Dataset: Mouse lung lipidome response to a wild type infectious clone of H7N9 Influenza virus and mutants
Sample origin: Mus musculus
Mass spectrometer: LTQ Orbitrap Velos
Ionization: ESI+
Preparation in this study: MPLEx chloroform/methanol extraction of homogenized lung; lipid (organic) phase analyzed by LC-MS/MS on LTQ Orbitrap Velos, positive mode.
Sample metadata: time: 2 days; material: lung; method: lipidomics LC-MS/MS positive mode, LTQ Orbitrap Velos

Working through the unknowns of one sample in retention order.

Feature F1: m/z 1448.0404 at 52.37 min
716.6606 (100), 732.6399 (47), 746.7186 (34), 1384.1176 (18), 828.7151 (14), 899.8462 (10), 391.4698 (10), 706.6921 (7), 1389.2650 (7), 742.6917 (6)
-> Tentative composition C82H149N2O14P2+. This ion alone may not settle the call. Some main peaks are unassigned, so the spectrum may be mixed.

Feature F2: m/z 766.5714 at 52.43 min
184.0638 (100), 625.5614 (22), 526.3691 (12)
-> Tentative composition C44H81NO7P+.

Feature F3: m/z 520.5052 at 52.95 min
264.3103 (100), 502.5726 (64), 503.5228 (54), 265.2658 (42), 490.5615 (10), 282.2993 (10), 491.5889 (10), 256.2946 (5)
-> Composition C34H66NO2+; not identified further. A better scan would help confirm this. Some main peaks are unassigned, so the spectrum may be mixed.

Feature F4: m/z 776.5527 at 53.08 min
390.2528 (100), 387.2986 (39), 388.2496 (32), 635.5529 (26, C40H76O3P+), 758.5593 (19), 389.3224 (13), 391.2270 (8, C26H31O3+)
-> Composition C45H79NO7P+; not identified further. Class: Glycerophospholipids. A better scan would help confirm this.

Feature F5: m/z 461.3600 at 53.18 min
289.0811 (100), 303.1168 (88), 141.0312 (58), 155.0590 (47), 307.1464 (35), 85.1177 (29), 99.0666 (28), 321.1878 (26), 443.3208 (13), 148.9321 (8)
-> Tentative composition C29H49O4+. A better scan would help confirm this. Some main peaks are unassigned, so the spectrum may be mixed.

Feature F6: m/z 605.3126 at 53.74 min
335.1737 (100, C12H33O6P2+), 549.3333 (60), 271.1925 (42), 279.0934 (39), 493.2116 (20), 297.0642 (13, C10H19O6P2+), 241.0503 (11), 215.1147 (10), 222.9784 (8), 243.1585 (7)
-> [M+H]+ of C33H50O6P2, probably Bis (2,4-di-tert-butylphenyl) pentaerythritol diphosphite, CC(C)(C)c1ccc(OP2OCC3(CO2)COP(Oc2ccc(C(C)(C)C)cc2C(C)(C)C)OC3)c(C(C)(C)C)c1. A better scan would help confirm this.
Chance of each structure for C33H50O6P2 [M+H]+: 0.73 Bis (2,4-di-tert-butylphenyl) pentaerythritol diphosphite, CC(C)(C)c1ccc(OP2OCC3(CO2)COP(Oc2ccc(C(C)(C)C)cc2C(C)(C)C)OC3)c(C(C)(C)C)c1 | 0.27 none of these

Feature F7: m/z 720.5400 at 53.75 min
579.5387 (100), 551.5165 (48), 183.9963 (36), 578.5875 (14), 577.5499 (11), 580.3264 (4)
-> Tentative composition C39H77NO8P+. The selected precursor is its M+2 isotope peak.

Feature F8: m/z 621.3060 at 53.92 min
565.2456 (100, C29H43O7P2+ loss of C4H8), 509.1964 (39), 335.1547 (18), 271.1786 (14), 433.1694 (11, C23H31O4P2+), 241.1736 (8), 279.0831 (6), 453.1270 (4)
-> C33H51O7P2+; most likely C33H50O7P2 as [M+H]+. No structure assigned. A better scan would help confirm this.
Chance of each structure for C33H50O7P2 [M+H]+: 0.29 CC(C)(C)c1ccc(OP2OCC3(CO2)COP(=O)(Oc2ccc(C(C)(C)C)cc2C(C)(C)C)OC3)c(C(C)(C)C)c1 | 0.03 CC(C)(C)c1ccc(OP2(=O)OCC3(CO2)COP(=O)(c2ccc(C(C)(C)C)cc2C(C)(C)C)OC3)c(C(C)(C)C)c1 (in silico) | 0.68 none of these
